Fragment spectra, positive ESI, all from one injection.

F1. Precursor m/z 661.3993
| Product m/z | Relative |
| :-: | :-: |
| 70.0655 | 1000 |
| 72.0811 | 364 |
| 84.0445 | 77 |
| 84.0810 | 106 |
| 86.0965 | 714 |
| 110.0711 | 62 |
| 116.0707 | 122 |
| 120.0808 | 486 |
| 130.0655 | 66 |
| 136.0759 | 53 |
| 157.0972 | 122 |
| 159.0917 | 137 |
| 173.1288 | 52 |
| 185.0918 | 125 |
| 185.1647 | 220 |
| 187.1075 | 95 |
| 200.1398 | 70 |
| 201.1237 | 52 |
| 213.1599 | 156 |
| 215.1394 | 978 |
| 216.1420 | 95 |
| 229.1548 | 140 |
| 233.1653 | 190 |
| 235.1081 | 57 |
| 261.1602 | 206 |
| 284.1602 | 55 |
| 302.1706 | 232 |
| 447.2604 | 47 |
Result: Fragments with one fitting formula: 159.0917 C10H11N2+, 130.0655 C9H8N+, 116.0707 C5H10NO2+, 86.0965 C5H12N+, 84.0810 C5H10N+, 84.0445 C4H6NO+, 72.0811 C4H10N+, 70.0655 C4H8N+. Possible markers: 86.0965 (leucine or isoleucine immonium), 70.0655 (proline immonium). No confident formula. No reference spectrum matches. Elutes at 169 s.

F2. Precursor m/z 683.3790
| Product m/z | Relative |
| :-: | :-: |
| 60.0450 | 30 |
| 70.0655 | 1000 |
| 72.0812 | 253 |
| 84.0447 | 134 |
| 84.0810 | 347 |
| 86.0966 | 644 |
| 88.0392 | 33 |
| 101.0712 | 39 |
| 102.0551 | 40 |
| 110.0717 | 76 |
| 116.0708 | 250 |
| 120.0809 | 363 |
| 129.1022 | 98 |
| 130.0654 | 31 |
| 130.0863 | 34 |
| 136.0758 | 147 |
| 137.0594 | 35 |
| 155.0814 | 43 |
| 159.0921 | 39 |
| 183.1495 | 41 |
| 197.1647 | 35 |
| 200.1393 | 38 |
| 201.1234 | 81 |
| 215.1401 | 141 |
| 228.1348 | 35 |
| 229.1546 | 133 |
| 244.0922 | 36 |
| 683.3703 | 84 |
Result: Fragments with one fitting formula: 116.0708 C5H10NO2+, 86.0966 C5H12N+, 84.0810 C5H10N+, 84.0447 C4H6NO+, 72.0812 C4H10N+, 70.0655 C4H8N+. Possible markers: 86.0966 (leucine or isoleucine immonium), 84.0810 (lysine or pipecolate immonium), 70.0655 (proline immonium). No confident formula. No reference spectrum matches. Elutes at 169 s.

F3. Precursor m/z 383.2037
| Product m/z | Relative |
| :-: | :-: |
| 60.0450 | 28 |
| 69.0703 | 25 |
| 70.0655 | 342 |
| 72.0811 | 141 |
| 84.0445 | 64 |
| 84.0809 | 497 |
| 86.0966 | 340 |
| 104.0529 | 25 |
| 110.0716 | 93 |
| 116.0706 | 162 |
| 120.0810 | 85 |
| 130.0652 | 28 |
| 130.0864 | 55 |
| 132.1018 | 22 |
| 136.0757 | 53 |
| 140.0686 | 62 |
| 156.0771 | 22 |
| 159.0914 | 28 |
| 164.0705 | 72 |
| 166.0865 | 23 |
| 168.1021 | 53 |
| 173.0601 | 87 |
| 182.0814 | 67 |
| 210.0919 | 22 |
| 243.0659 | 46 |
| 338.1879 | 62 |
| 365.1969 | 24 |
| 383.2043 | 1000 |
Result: Fragments with one fitting formula: 159.0914 C10H11N2+, 130.0652 C9H8N+, 116.0706 C5H10NO2+, 86.0966 C5H12N+, 84.0809 C5H10N+, 84.0445 C4H6NO+, 72.0811 C4H10N+, 70.0655 C4H8N+, 60.0450 C2H6NO+. Possible markers: 86.0966 (leucine or isoleucine immonium), 84.0809 (lysine or pipecolate immonium), 70.0655 (proline immonium). Ranked ion formulas (unconfirmed): C16H27N6O5+ (93% of fragment height). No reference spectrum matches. Elutes at 170 s.

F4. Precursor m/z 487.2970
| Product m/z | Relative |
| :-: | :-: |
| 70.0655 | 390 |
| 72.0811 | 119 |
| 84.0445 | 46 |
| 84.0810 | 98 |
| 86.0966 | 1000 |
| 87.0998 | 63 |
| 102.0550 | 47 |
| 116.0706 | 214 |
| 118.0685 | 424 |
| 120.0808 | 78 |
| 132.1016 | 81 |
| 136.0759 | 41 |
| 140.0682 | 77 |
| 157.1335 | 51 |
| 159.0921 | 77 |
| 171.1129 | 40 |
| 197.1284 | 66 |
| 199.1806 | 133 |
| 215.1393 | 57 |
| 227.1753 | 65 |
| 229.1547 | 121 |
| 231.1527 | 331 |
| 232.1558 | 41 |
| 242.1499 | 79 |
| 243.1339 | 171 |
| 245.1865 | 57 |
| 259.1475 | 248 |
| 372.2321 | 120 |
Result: Fragments with one fitting formula: 116.0706 C5H10NO2+, 86.0966 C5H12N+, 84.0810 C5H10N+, 72.0811 C4H10N+, 70.0655 C4H8N+. Possible markers: 86.0966 (leucine or isoleucine immonium), 70.0655 (proline immonium). No confident formula. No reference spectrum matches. Elutes at 170 s.

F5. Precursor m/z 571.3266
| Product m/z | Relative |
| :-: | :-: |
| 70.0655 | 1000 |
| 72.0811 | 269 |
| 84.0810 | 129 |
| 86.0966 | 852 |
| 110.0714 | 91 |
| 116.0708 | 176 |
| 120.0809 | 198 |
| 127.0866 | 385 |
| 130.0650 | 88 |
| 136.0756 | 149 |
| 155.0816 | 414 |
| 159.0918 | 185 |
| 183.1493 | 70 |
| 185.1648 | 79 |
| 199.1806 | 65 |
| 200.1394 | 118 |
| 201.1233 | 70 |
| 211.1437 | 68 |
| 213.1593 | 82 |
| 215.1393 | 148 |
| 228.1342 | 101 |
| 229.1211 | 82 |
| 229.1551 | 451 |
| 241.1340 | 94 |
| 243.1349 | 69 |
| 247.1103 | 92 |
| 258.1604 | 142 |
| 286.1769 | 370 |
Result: Fragments with one fitting formula: 159.0918 C10H11N2+, 130.0650 C9H8N+, 116.0708 C5H10NO2+, 86.0966 C5H12N+, 84.0810 C5H10N+, 72.0811 C4H10N+, 70.0655 C4H8N+. Possible markers: 159.0918 (tryptophan immonium), 86.0966 (leucine or isoleucine immonium), 70.0655 (proline immonium). No confident formula. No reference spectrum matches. Elutes at 170 s.

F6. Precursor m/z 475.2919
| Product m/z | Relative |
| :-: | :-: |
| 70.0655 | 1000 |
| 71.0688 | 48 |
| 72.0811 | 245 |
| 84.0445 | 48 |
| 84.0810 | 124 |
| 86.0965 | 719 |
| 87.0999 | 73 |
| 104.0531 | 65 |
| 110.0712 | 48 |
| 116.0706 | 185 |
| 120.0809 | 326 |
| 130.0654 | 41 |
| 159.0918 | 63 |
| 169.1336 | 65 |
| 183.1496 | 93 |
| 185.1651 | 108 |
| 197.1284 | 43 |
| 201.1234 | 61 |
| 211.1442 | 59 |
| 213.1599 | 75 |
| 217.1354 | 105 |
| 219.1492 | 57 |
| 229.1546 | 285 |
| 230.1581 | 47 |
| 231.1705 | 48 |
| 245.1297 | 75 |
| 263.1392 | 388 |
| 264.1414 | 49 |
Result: Fragments with one fitting formula: 159.0918 C10H11N2+, 116.0706 C5H10NO2+, 86.0965 C5H12N+, 84.0810 C5H10N+, 72.0811 C4H10N+, 70.0655 C4H8N+. Possible markers: 86.0965 (leucine or isoleucine immonium), 70.0655 (proline immonium). Ranked ion formulas (unconfirmed): C25H39N4O5+ (90% of fragment height). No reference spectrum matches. Elutes at 170 s.

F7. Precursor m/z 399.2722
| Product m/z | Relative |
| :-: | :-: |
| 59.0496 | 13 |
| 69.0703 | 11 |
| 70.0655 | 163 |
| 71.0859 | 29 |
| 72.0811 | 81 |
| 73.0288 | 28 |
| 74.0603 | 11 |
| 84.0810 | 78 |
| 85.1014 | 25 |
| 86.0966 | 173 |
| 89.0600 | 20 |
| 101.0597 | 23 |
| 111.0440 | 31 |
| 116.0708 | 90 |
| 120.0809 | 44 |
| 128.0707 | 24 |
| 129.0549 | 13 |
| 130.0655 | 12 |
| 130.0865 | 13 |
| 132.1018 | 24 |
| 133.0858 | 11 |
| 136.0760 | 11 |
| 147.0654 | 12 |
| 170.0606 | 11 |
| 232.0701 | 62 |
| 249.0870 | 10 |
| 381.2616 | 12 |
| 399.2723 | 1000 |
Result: Fragments with one fitting formula: 130.0655 C9H8N+, 116.0708 C5H10NO2+, 89.0600 C4H9O2+, 86.0966 C5H12N+, 85.1014 C6H13+, 84.0810 C5H10N+, 74.0603 C3H8NO+, 73.0288 C3H5O2+, 72.0811 C4H10N+, 71.0859 C5H11+, 70.0655 C4H8N+, 69.0703 C5H9+, 59.0496 C3H7O+. Possible markers: 86.0966 (leucine or isoleucine immonium), 84.0810 (lysine or pipecolate immonium), 70.0655 (proline immonium). No confident formula. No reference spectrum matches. Elutes at 171 s.

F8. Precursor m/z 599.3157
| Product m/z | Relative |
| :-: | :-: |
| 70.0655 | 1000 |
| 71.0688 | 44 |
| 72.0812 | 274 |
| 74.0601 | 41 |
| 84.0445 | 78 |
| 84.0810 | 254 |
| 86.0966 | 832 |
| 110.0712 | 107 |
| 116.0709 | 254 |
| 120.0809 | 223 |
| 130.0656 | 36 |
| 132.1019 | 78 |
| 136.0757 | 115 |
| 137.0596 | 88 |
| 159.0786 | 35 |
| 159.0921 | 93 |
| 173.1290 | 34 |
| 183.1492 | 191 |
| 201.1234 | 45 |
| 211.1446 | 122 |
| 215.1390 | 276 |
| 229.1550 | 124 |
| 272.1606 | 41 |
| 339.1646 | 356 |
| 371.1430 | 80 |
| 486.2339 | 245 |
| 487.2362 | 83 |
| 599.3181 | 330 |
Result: Ion C28H44N6NaO7+, likely [M+Na]+ of C28H44N6O7; structure open. Class: Polypeptides. This scan alone may not settle the call. Elutes at 171 s.
Peaks: 599.3181 = C28H44N6NaO7+ (precursor) | 371.1430 = C15H20N6NaO4+ | 215.1390 = C10H19N2O3+ | 201.1234 = C9H17N2O3+ | 183.1492 = C10H19N2O+ | 159.0921 = C10H11N2+ | 137.0596 = C8H9O2+ | 136.0757 = C8H10NO+ | 132.1019 = C6H14NO2+ | 116.0709 = C5H10NO2+ | 110.0712 = C5H8N3+ | 86.0966 = C5H12N+ | 84.0810 = C5H10N+ | 84.0445 = C4H6NO+ | 74.0601 = C3H8NO+ | 72.0812 = C4H10N+ | 70.0655 = C4H8N+

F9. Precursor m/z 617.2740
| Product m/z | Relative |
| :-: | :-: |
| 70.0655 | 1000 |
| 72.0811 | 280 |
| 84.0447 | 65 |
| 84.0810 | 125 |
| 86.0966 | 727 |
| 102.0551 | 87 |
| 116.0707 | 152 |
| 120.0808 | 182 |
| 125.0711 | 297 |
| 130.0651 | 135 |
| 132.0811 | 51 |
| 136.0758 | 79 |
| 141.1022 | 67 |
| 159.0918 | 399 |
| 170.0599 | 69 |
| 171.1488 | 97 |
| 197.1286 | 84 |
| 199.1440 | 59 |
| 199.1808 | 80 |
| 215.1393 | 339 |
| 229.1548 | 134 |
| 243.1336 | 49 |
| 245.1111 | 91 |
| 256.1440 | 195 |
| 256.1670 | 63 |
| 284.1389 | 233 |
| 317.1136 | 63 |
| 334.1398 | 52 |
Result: Ion C32H37N6O7+, likely [M+H]+ of C32H36N6O7; structure open. Class: Polypeptides. Elutes at 171 s.
Ranked candidates for C32H36N6O7 [M+H]+: O=C(O)CCC(NC(=O)C(Cc1c[nH]c2ccccc12)NC(=O)C(Cc1c[nH]c2ccccc12)NC(=O)C1CCCN1)C(=O)O (in silico): 12% | NC(Cc1c[nH]c2ccccc12)C(=O)N1CCCC1C(=O)NC(Cc1c[nH]c2ccccc12)C(=O)NC(CCC(=O)O)C(=O)O (in silico): 3% | other: 85%
Peaks: 334.1398 = C16H20N3O5+ | 284.1389 = C16H18N3O2+ | 256.1440 = C15H18N3O+ | 243.1336 = C11H19N2O4+ | 229.1548 = C11H21N2O3+ | 215.1393 = C10H19N2O3+ | 199.1808 = C11H23N2O+ | 199.1440 = C10H19N2O2+ | 197.1286 = C10H17N2O2+ | 171.1488 = C9H19N2O+ | 170.0599 = C11H8NO+ | 159.0918 = C10H11N2+ | 141.1022 = C7H13N2O+ | 136.0758 = C8H10NO+ | 132.0811 = C9H10N+ | 130.0651 = C9H8N+ | 125.0711 = C6H9N2O+ | 116.0707 = C5H10NO2+ | 102.0551 = C4H8NO2+ | 86.0966 = C5H12N+ | 84.0810 = C5H10N+ | 84.0447 = C4H6NO+ | 72.0811 = C4H10N+ | 70.0655 = C4H8N+

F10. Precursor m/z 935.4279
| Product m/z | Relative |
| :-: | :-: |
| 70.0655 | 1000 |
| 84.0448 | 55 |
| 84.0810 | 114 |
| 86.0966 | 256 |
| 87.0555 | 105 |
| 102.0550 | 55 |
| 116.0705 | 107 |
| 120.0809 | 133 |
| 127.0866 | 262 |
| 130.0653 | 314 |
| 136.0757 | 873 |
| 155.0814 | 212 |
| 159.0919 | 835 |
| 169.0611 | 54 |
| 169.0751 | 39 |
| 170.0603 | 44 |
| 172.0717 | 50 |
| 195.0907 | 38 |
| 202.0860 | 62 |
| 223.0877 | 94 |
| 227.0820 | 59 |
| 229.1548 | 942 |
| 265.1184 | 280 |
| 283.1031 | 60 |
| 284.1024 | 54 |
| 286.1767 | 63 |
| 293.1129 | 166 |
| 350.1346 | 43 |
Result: Ion formula probably C44H59N10O13+. Elutes at 172 s.
Peaks: 284.1024 = C15H14N3O3+ | 229.1548 = C11H21N2O3+ | 227.0820 = C13H11N2O2+ | 223.0877 = C14H11N2O+ | 202.0860 = C12H12NO2+ | 172.0717 = C6H10N3O3+ | 170.0603 = C11H8NO+ | 169.0611 = C7H9N2O3+ | 159.0919 = C10H11N2+ | 155.0814 = C7H11N2O2+ | 136.0757 = C8H10NO+ | 130.0653 = C9H8N+ | 127.0866 = C6H11N2O+ | 116.0705 = C5H10NO2+ | 102.0550 = C4H8NO2+ | 87.0555 = C3H7N2O+ | 86.0966 = C5H12N+ | 84.0810 = C5H10N+ | 84.0448 = C4H6NO+ | 70.0655 = C4H8N+

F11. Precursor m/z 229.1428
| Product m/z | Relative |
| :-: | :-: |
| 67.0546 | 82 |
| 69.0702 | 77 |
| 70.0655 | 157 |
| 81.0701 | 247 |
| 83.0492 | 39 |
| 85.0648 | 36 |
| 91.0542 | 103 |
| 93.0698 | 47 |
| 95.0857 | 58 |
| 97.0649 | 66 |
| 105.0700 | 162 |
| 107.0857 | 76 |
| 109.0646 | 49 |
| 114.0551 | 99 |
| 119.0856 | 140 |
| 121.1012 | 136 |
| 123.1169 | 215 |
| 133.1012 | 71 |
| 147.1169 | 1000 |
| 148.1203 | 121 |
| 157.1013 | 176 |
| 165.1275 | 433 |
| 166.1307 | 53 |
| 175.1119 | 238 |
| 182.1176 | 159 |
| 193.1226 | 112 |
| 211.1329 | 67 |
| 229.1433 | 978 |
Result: Precursor loses 2 H2O to 193.1226, 3 H2O to 175.1119, CH2O2 + H2O to 165.1275. Fragments with one fitting formula: 123.1169 C9H15+, 121.1012 C9H13+, 107.0857 C8H11+, 95.0857 C7H11+, 81.0701 C6H9+, 70.0655 C4H8N+, 69.0702 C5H9+, 67.0546 C5H7+. Possible markers: 70.0655 (proline immonium). No confident formula. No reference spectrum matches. Elutes at 172 s.

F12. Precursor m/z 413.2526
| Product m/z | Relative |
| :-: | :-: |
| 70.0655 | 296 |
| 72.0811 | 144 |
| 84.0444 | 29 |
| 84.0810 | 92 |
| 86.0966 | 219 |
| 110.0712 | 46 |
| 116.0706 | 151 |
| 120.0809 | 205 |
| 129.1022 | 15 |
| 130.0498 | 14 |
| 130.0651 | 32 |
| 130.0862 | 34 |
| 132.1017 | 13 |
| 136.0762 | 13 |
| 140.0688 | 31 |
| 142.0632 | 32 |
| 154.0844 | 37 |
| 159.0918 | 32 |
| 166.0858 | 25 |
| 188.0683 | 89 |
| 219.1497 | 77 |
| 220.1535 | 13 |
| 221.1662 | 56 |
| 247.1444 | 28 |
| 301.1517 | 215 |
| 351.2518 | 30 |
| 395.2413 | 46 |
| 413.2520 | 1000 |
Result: Ion formula probably C23H33N4O3+. Another ion of the same compound would help confirm this. Elutes at 172 s.
Peaks: 413.2520 = C23H33N4O3+ (precursor) | 247.1444 = C14H19N2O2+ | 221.1662 = C13H21N2O+ | 219.1497 = C13H19N2O+ | 188.0683 = C9H8N4O+• | 166.0858 = C9H12NO2+ | 159.0918 = C10H11N2+ | 154.0844 = C6H10N4O+• | 140.0688 = C5H8N4O+• | 136.0762 = C8H10NO+ | 132.1017 = C6H14NO2+ | 130.0862 = C6H12NO2+ | 130.0651 = C9H8N+ | 130.0498 = C5H8NO3+ | 129.1022 = C6H13N2O+ | 116.0706 = C5H10NO2+ | 110.0712 = C5H8N3+ | 86.0966 = C5H12N+ | 84.0810 = C5H10N+ | 84.0444 = C4H6NO+ | 72.0811 = C4H10N+ | 70.0655 = C4H8N+

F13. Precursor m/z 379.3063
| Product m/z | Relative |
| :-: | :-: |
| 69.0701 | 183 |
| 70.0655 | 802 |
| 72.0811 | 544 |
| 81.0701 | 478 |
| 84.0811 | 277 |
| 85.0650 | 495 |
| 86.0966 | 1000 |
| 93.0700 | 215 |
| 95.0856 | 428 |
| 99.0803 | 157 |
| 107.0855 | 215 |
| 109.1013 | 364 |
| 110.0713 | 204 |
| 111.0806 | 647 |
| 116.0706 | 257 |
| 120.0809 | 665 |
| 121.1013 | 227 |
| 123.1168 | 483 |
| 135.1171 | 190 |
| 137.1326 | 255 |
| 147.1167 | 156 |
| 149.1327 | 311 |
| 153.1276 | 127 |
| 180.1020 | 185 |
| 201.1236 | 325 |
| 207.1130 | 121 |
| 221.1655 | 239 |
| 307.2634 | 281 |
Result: Fragments with one fitting formula: 149.1327 C11H17+, 147.1167 C11H15+, 137.1326 C10H17+, 135.1171 C10H15+, 123.1168 C9H15+, 121.1013 C9H13+, 116.0706 C5H10NO2+, 109.1013 C8H13+, 107.0855 C8H11+, 95.0856 C7H11+, 93.0700 C7H9+, 86.0966 C5H12N+, 84.0811 C5H10N+, 81.0701 C6H9+, 72.0811 C4H10N+, 70.0655 C4H8N+, 69.0701 C5H9+. Possible markers: 86.0966 (leucine or isoleucine immonium), 84.0811 (lysine or pipecolate immonium), 70.0655 (proline immonium). Ranked ion formulas (unconfirmed): C21H39N4O2+ (96% of fragment height). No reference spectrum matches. Elutes at 172 s.

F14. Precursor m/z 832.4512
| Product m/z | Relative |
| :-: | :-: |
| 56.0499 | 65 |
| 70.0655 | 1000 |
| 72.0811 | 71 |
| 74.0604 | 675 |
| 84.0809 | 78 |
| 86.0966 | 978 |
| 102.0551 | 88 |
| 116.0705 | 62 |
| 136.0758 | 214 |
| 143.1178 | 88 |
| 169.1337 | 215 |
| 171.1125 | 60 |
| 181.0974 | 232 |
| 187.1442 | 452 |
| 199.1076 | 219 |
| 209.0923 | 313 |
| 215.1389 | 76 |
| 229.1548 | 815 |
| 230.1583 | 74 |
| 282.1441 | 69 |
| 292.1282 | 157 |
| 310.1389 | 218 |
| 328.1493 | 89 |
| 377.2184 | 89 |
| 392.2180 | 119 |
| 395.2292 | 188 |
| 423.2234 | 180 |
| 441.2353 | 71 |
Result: Fragments with one fitting formula: 116.0705 C5H10NO2+, 102.0551 C4H8NO2+, 86.0966 C5H12N+, 84.0809 C5H10N+, 74.0604 C3H8NO+, 72.0811 C4H10N+, 70.0655 C4H8N+, 56.0499 C3H6N+. Possible markers: 86.0966 (leucine or isoleucine immonium), 70.0655 (proline immonium). No confident formula. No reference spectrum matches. Elutes at 173 s.

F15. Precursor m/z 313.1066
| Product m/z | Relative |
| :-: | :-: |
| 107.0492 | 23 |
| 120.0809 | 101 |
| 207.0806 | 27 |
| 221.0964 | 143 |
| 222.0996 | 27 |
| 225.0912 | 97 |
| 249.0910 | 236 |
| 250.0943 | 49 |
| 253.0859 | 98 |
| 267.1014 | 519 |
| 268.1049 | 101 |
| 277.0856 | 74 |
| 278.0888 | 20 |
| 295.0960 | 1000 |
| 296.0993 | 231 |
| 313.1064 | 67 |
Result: Precursor loses H2O to 295.0960, CH2O2 to 267.1014, CH2O2 + H2O to 249.0910. No confident formula. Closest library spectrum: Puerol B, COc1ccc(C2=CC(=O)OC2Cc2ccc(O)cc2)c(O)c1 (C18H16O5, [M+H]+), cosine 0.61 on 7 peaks; too weak to name it. Elutes at 173 s.

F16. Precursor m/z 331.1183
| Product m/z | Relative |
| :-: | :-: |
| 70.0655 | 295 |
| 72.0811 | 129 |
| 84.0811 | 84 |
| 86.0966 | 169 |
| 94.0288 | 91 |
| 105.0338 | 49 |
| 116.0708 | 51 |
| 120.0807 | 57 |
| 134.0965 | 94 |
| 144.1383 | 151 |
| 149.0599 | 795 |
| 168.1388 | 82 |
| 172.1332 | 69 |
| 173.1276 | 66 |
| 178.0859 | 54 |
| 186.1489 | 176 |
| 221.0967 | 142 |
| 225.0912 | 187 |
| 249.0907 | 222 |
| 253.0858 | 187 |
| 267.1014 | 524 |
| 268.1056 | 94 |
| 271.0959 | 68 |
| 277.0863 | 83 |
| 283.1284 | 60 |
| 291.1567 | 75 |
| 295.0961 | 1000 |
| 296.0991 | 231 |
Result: Precursor loses 2 H2O to 295.0961, CH2O2 + H2O to 267.1014. Fragments with one fitting formula: 168.1388 C10H18NO+, 134.0965 C9H12N+, 116.0708 C5H10NO2+, 86.0966 C5H12N+, 84.0811 C5H10N+, 72.0811 C4H10N+, 70.0655 C4H8N+. Possible markers: 86.0966 (leucine or isoleucine immonium), 70.0655 (proline immonium). Ranked ion formulas (unconfirmed): C10H25N2O6P2+ (87% of fragment height). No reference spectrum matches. Elutes at 173 s.

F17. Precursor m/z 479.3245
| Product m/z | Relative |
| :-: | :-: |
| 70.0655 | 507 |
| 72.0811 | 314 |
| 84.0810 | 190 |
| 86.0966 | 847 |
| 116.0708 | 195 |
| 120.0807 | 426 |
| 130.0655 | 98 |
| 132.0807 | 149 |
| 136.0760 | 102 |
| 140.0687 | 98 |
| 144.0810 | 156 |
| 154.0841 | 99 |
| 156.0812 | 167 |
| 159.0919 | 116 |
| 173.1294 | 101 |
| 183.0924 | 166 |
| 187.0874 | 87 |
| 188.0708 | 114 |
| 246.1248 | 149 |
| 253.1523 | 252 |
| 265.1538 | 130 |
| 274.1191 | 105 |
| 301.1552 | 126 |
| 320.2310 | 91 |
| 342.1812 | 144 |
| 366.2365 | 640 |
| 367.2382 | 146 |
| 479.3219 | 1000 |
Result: Fragments with one fitting formula: 159.0919 C10H11N2+, 156.0812 C11H10N+, 144.0810 C10H10N+, 132.0807 C9H10N+, 130.0655 C9H8N+, 116.0708 C5H10NO2+, 86.0966 C5H12N+, 84.0810 C5H10N+, 72.0811 C4H10N+, 70.0655 C4H8N+. Possible markers: 84.0810 (lysine or pipecolate immonium), 70.0655 (proline immonium). No confident formula. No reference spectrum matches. Elutes at 174 s.

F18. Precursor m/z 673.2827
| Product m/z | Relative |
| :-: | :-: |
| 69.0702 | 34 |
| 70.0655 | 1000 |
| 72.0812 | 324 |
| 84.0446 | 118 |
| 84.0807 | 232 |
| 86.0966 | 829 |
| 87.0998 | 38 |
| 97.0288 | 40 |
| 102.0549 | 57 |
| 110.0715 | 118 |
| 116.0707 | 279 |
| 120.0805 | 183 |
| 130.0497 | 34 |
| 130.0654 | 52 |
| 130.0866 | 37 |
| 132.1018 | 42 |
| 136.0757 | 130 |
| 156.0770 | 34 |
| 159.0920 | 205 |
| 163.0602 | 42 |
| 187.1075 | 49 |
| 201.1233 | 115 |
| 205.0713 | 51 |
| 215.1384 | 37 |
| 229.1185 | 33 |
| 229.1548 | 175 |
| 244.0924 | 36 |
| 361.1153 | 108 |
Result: Ion formula probably C34H42N4NaO9+. This scan alone may not settle the call. Elutes at 174 s.
Peaks: 229.1548 = C11H21N2O3+ | 201.1233 = C9H17N2O3+ | 187.1075 = C8H15N2O3+ | 159.0920 = C10H11N2+ | 136.0757 = C8H10NO+ | 132.1018 = C6H14NO2+ | 130.0654 = C9H8N+ | 116.0707 = C5H10NO2+ | 110.0715 = C5H8N3+ | 102.0549 = C4H8NO2+ | 86.0966 = C5H12N+ | 84.0807 = C5H10N+ | 84.0446 = C4H6NO+ | 72.0812 = C4H10N+ | 70.0655 = C4H8N+

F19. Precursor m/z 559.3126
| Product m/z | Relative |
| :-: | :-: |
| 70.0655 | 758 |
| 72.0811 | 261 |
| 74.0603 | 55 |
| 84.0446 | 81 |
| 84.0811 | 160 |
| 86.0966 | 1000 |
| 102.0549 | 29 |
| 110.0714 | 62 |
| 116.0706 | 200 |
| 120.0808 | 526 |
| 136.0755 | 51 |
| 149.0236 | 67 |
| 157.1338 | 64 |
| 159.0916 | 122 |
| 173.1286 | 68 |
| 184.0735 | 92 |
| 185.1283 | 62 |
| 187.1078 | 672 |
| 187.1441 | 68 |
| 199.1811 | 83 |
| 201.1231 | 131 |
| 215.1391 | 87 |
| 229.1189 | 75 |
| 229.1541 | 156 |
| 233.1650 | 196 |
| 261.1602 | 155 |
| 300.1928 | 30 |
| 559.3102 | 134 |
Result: Ion formula probably C29H43N4O7+. Another ion of the same compound would help confirm this. Elutes at 174 s.
Peaks: 559.3102 = C29H43N4O7+ (precursor) | 261.1602 = C15H21N2O2+ | 233.1650 = C14H21N2O+ | 229.1541 = C11H21N2O3+ | 229.1189 = C10H17N2O4+ | 215.1391 = C10H19N2O3+ | 201.1231 = C9H17N2O3+ | 199.1811 = C11H23N2O+ | 187.1441 = C9H19N2O2+ | 187.1078 = C8H15N2O3+ | 185.1283 = C9H17N2O2+ | 173.1286 = C8H17N2O2+ | 159.0916 = C10H11N2+ | 157.1338 = C8H17N2O+ | 149.0236 = C8H5O3+ | 136.0755 = C8H10NO+ | 116.0706 = C5H10NO2+ | 110.0714 = C5H8N3+ | 86.0966 = C5H12N+ | 84.0811 = C5H10N+ | 84.0446 = C4H6NO+ | 74.0603 = C3H8NO+ | 72.0811 = C4H10N+ | 70.0655 = C4H8N+

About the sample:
Sample origin: Mus musculus
Instrument: QExactive
Material: feces
Strain: DBA/2J
Time: 1 week
Project: Mouse Paroxetine administration
